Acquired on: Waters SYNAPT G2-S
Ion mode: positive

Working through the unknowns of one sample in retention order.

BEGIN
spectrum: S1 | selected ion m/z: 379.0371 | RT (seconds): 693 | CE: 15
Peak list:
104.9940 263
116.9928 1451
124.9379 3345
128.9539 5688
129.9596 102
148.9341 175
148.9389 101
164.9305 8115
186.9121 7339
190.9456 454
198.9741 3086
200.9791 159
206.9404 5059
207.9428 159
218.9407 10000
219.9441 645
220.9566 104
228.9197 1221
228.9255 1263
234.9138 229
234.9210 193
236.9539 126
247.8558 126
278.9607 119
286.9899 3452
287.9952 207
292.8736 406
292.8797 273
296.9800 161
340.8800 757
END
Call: Reads as inorganic or metal-containing ion. Estimated probability 0.80.

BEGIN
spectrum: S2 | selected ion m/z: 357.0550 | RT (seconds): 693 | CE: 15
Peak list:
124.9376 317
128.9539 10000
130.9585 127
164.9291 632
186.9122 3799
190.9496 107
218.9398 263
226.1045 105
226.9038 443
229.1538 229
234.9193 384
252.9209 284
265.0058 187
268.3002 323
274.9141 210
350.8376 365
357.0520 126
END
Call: Reads as inorganic or metal-containing ion. Estimated probability 0.80.

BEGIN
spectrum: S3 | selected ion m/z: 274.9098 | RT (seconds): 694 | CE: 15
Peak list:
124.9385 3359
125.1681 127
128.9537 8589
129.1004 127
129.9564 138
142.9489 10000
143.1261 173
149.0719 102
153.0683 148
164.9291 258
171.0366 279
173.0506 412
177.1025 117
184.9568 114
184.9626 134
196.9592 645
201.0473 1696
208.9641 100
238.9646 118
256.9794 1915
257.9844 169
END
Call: Reads as inorganic or metal-containing ion. Estimated probability 0.80.

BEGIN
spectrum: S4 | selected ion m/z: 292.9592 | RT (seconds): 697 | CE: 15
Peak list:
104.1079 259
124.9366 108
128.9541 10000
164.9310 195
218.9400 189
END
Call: Reads as inorganic or metal-containing ion. Estimated probability 0.80.

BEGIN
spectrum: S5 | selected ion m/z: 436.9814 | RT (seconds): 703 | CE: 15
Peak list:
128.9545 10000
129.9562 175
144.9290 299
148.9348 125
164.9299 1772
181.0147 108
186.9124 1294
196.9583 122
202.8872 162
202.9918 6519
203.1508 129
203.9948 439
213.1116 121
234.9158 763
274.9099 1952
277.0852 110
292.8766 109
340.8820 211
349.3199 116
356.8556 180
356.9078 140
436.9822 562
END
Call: Reads as inorganic or metal-containing ion. Estimated probability 0.80.

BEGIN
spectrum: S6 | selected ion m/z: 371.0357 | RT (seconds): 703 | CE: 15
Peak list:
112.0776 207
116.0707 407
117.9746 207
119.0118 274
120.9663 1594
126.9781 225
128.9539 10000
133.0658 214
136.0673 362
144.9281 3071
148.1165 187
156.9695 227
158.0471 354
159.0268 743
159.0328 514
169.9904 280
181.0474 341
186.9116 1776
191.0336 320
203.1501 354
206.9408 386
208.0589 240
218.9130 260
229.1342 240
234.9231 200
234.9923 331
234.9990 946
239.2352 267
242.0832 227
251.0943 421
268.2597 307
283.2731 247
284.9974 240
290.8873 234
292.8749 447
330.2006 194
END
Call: Ion formula C10H13N4NaO8P+; adduct and structure open. A better scan would help confirm this. Much of the strong signal is not assigned to this ion.

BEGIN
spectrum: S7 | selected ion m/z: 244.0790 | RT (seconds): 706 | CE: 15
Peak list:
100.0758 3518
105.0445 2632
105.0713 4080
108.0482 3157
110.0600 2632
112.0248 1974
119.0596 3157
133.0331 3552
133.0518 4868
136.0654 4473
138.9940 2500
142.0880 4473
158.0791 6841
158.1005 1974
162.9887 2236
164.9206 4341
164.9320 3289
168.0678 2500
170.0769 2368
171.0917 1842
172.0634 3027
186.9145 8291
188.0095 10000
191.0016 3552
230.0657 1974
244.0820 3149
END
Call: Neutral losses: C3H2O3 to 158.0791. By mass alone: 171.0917 C11H11N2+, 105.0445 C6H5N2+, 100.0758 C5H10NO+.

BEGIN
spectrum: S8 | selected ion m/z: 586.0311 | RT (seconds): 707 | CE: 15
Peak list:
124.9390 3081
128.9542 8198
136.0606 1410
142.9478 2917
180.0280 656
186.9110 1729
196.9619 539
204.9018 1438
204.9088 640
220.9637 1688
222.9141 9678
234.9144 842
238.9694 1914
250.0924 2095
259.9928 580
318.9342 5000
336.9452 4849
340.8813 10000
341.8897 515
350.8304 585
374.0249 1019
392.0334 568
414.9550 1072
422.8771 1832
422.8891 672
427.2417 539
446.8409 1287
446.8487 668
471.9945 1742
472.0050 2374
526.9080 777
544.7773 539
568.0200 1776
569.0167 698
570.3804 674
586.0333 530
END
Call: Reads as inorganic or metal-containing ion. Estimated probability 0.80.
